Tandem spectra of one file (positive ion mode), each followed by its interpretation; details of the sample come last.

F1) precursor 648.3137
648.3137 (100) C31H43N7NaO7+ precursor
244.1247 (38)
229.1539 (37)
183.1509 (15) C10H19N2O+
217.0960 (15)
295.1100 (14)
344.1842 (13)
646.3337 (12)
645.2850 (11)
551.2574 (11)
-> Ion C31H43N7NaO7+, likely [M+Na]+ of C31H43N7O7; structure open. Another ion of the same compound would help confirm this. Elutes at 4.2 min.

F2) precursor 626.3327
229.1588 (100) C16H21O+
273.1347 (41)
116.0708 (40) C5H10NO2+
326.2083 (38)
399.1966 (25)
327.1950 (24)
272.0952 (23)
178.0607 (23) C8H8N3O2+
622.9889 (23)
481.7659 (21)
-> Ion formula probably C31H44N7O7+. A better scan would help confirm this. Elutes at 4.2 min.

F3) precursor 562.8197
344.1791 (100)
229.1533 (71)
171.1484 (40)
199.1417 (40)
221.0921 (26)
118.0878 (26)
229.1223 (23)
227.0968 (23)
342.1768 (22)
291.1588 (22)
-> By mass alone: 118.0878 C5H12NO2+. Elutes at 4.2 min.

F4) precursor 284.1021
284.1033 (100) C15H14N3O3+ precursor
238.0985 (53) C14H12N3O+ (CH2O2 lost)
167.0592 (44) C11H7N2+
185.0648 (22)
154.0559 (15)
154.0744 (14)
168.0668 (13) C8H10NO3+
223.0588 (12)
239.0971 (10)
188.0651 (9)
-> Ion formula probably C15H14N3O3+. Elutes at 4.3 min.
Possible structures for C15H13N3O3 [M+H]+ (probability): 2-(9H-pyrido[3,4-b]indole-3-carbonylamino)propanoic acid, CC(NC(=O)c1cc2c(cn1)[nH]c1ccccc12)C(=O)O, p=0.43; something else, p=0.57

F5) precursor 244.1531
198.1466 (100) C11H20NO2+ (CH2O2 lost)
132.1043 (17)
86.0971 (15) C5H12N+
199.1466 (13)
109.1021 (12) C8H13+
225.1221 (11)
131.0896 (10)
242.1499 (9)
216.1191 (8)
226.1204 (6)
-> Ion formula probably C12H22NO4+. Class: Carboxylic acids and derivatives. A better scan would help confirm this. Elutes at 4.5 min.

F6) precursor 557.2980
360.1962 (100) C24H26NO2+
295.1626 (69)
263.1424 (34) C19H19O+
361.1956 (22)
148.0439 (12)
245.1206 (11)
354.1503 (11) C17H24NO7+
103.0484 (9) C3H7N2O2+
223.1119 (8) C16H15O+
283.0613 (8)
-> Ion C29H41N4O7+, likely [M+H]+ of C29H40N4O7; structure open. A better scan would help confirm this. Elutes at 4.5 min.

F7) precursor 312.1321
312.1335 (100) C17H18N3O3+ precursor
266.1284 (77) C16H16N3O+ (CH2O2 lost)
167.0605 (19) C11H7N2+
185.0702 (17) C11H9N2O+
277.2102 (12)
213.0639 (10) C12H9N2O2+ (C5H9NO lost)
214.0602 (9) C11H8N3O2+ (C6H10O lost)
167.0320 (8)
266.0764 (7)
267.1295 (7)
-> Ion formula probably C17H18N3O3+. Elutes at 4.9 min.

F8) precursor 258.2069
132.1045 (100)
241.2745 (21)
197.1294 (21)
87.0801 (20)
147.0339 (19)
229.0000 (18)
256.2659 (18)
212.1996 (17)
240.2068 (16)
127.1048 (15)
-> Ion formula probably C14H28NO3+. A better scan would help confirm this. Some main peaks are unassigned, so the spectrum may be mixed. Elutes at 5.0 min.

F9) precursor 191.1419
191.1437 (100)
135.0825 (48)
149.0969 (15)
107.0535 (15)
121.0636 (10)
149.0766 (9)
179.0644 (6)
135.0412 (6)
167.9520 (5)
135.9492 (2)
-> Ion formula C13H19O+; adduct and structure open. A better scan would help confirm this. Elutes at 5.0 min.

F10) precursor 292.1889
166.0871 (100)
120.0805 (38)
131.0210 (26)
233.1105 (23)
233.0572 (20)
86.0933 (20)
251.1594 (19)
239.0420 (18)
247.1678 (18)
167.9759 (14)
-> [M+H]+ of C17H25NO3; best candidate, uncertain: Phe-C8:0, CCCCCCCC(=O)NC(Cc1ccccc1)C(=O)O. Some main peaks are unassigned, so the spectrum may be mixed. Elutes at 5.1 min.

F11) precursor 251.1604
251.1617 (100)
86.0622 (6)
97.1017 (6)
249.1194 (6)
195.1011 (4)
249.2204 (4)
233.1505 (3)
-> Ion formula probably C15H23O3+. A better scan would help confirm this. Elutes at 5.3 min.

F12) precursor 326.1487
326.1482 (100) C18H20N3O3+ precursor
280.1443 (49) C17H18N3O+ (CH2O2 lost)
167.0593 (23) C11H7N2+
213.0671 (14)
281.1484 (10)
185.0702 (7) C11H9N2O+
173.9919 (5)
211.1433 (4)
244.1280 (4)
310.2121 (4)
-> Ion formula probably C18H20N3O3+. Elutes at 5.3 min.

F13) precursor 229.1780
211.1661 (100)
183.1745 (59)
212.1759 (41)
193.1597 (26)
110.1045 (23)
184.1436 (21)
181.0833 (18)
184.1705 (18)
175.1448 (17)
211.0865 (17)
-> Ion formula C13H25O3+; adduct and structure open. A better scan would help confirm this. Elutes at 5.3 min.

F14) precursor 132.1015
132.1006 (100) C6H14NO2+ precursor
86.0971 (69) C5H12N+ (CH2O2 lost)
86.0703 (9)
-> Ion C6H14NO2+, likely [M+H]+ of C6H13NO2; structure open. Class: Carboxylic acids and derivatives. A better scan would help confirm this. Elutes at 5.4 min.
Possible structures for C6H13NO2 [M+H]+ (probability): Isoleucine, CCC(C)C(N)C(=O)O, p=0.27; Leucine, CC(C)CC(N)C(=O)O, p=0.05; something else, p=0.68

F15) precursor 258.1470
258.1476 (100) C16H20NO2+ precursor
212.1414 (17) C15H18N+ (CH2O2 lost)
184.1107 (12) C13H14N+ (C3H6O2 lost)
203.1068 (10) C13H15O2+ (C3H5N lost)
178.1735 (10)
158.0918 (9)
241.2140 (8)
198.1294 (8) C14H16N+ (C2H4O2 lost)
156.0822 (7) C11H10N+
-> Ion formula probably C16H20NO2+. Elutes at 5.4 min.
Possible structures for C16H19NO2 [M+H]+ (probability): Cc1ccc2c3c([nH]c2c1C)C(C)(C(=O)O)CCC3, p=0.10; something else, p=0.90

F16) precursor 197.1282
197.1284 (100) C10H17N2O2+ precursor
169.1313 (12) C9H17N2O+ (CO lost)
100.0768 (5) C5H10NO+ (C5H7NO lost)
179.1404 (3)
114.8401 (3)
124.0987 (3)
115.9558 (3)
180.9872 (2)
141.1324 (2)
142.1417 (1)
-> Ion formula probably C10H17N2O2+. A better scan would help confirm this. Elutes at 5.4 min.
Possible structures for C10H16N2O2 [M+H]+ (probability): 3-cyclopropyl-6-propan-2-ylpiperazine-2,5-dione, CC(C)C1NC(=O)C(C2CC2)NC1=O, p=0.08; CCCC1NC(=O)C2CCCN2C1=O, p=0.03; something else, p=0.89

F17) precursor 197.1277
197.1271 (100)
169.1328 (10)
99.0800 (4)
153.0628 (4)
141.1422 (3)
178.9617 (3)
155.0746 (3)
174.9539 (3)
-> Ion formula probably C10H17N2O2+. Elutes at 5.6 min.

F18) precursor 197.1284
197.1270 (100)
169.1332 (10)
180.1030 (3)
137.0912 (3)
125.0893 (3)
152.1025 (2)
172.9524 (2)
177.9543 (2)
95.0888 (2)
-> Ion formula probably C10H17N2O2+. Elutes at 5.6 min.

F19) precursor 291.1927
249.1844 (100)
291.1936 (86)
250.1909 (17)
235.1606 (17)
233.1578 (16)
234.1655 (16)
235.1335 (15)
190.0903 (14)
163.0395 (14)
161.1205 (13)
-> Ion formula C16H28NaO3+; adduct and structure open. Another ion of the same compound would help confirm this. Elutes at 5.7 min.

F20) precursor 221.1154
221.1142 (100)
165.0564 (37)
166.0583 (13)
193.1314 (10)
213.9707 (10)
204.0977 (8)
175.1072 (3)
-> Ion formula probably C13H17O3+. A better scan would help confirm this. Elutes at 5.8 min.

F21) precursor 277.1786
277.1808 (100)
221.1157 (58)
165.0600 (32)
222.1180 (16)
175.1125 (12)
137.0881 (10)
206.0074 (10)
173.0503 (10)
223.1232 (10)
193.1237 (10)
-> Ion formula probably C17H25O3+. A better scan would help confirm this. Elutes at 5.8 min.

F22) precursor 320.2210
166.0850 (100) C9H12NO2+
315.0363 (36)
118.0873 (23) C5H12NO2+
317.1041 (22)
107.9672 (21)
261.1096 (16)
318.2515 (13)
120.0779 (5)
-> Ion C19H30NO3+, likely [M+H]+ of C19H29NO3; structure open. A better scan would help confirm this. Elutes at 5.8 min.
Possible structures for C19H29NO3 [M+H]+ (probability): Phe-C10:0, CCCCCCCCCC(=O)NC(Cc1ccccc1)C(=O)O, p=0.14; 2-(3,7-dimethyloctanoylamino)-3-phenylpropanoic acid, CC(C)CCCC(C)CC(=O)NC(Cc1ccccc1)C(=O)O, p=0.07; something else, p=0.79

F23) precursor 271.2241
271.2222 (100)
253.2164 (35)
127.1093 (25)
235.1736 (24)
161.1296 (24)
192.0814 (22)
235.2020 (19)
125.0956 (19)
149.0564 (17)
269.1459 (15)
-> Neutral losses: 2 H2O to 235.2020. Elutes at 5.8 min.

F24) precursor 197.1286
197.1273 (100) C10H17N2O2+ precursor
169.1318 (15) C9H17N2O+ (CO lost)
154.9542 (4)
98.0587 (3) C5H8NO+ (C5H9NO lost)
154.0764 (3)
179.0890 (3)
180.1044 (2)
-> Ion formula probably C10H17N2O2+. Elutes at 5.9 min.

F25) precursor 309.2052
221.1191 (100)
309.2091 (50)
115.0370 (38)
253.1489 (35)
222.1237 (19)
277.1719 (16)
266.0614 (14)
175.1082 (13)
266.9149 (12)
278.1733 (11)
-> Ion formula probably C18H29O4+. A better scan would help confirm this. Elutes at 5.9 min.

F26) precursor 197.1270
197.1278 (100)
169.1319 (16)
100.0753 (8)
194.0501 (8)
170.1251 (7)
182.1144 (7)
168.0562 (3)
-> Ion formula probably C10H17N2O2+. A better scan would help confirm this. Elutes at 6.0 min.

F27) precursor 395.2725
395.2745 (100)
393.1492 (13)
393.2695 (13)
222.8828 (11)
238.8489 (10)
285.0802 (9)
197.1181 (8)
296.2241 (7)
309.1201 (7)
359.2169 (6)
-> Ion formula probably C21H40NaO5+. Another ion of the same compound would help confirm this. Elutes at 6.2 min.

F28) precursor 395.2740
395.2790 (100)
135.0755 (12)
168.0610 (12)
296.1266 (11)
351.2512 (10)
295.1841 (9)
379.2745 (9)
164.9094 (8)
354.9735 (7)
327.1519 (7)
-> Ion formula probably C21H40NaO5+. Another ion of the same compound would help confirm this. Elutes at 6.2 min.

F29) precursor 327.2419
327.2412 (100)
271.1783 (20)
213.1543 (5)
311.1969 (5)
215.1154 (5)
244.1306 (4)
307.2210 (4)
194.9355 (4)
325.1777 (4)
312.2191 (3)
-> Ion formula probably C21H31N2O+. A better scan would help confirm this. Elutes at 6.2 min.

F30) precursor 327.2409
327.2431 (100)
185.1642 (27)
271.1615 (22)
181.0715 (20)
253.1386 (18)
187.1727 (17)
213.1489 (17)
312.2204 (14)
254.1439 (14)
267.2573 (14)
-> Ion formula C21H31N2O+; adduct and structure open. A better scan would help confirm this. Elutes at 6.3 min.

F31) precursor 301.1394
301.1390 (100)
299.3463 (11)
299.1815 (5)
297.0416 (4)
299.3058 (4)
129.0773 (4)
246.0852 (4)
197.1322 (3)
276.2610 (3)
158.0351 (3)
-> Ion formula probably C16H22NaO4+. A better scan would help confirm this. Elutes at 6.3 min.

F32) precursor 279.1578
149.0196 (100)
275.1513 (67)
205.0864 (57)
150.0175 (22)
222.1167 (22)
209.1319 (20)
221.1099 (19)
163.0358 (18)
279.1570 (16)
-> Ion formula C16H23O4+; adduct and structure open. Some main peaks are unassigned, so the spectrum may be mixed. Elutes at 6.3 min.

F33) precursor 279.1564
149.0228 (100) C8H5O3+
205.0822 (14)
206.0950 (12)
81.0694 (12) C6H9+
181.0214 (12)
148.9899 (8)
149.1059 (8)
205.1150 (8)
197.1289 (6)
263.2147 (4)
-> Tentatively Dibutyl phthalate, CCCCOC(=O)c1ccccc1C(=O)OCCCC or a related isomer (C16H22O4, [M+H]+). Class: Benzene and substituted derivatives. Elutes at 6.3 min.
Possible structures for C16H22O4 [M+H]+ (probability): Dibutyl phthalate, CCCCOC(=O)c1ccccc1C(=O)OCCCC, p=0.53; Butyl isobutyl phthalate, CCCCOC(=O)c1ccccc1C(=O)OCC(C)C, p=0.10; Diisobutyl phthalate, CC(C)COC(=O)c1ccccc1C(=O)OCC(C)C, p=0.04; something else, p=0.33

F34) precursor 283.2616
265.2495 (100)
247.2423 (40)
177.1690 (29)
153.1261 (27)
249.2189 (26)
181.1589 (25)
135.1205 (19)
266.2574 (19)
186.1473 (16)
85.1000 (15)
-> Neutral losses: H2O to 265.2495, 2 H2O to 247.2423. Tentative formulas, best first: C18H35O2+ (56% of fragment height). The first would be C18H34O2 as [M+H]+. Assuming C18H35O2+: assigned ions: 265.2495 C18H33O+, 249.2189 C17H29O+, 247.2423 C18H31+, 181.1589 C12H21O+, 153.1261 C10H17O+, 85.1000 C6H13+. Elutes at 6.4 min.

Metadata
Sample origin: Staphylococcus warneri
MS platform: maXis
Sample metadata: extract: methanol; medium: Tryptic Soy Broth; setting: healthy human skin isolate; material: bacterial culture supernatant extract
Data set: Staphylococcus healthy skin isolates
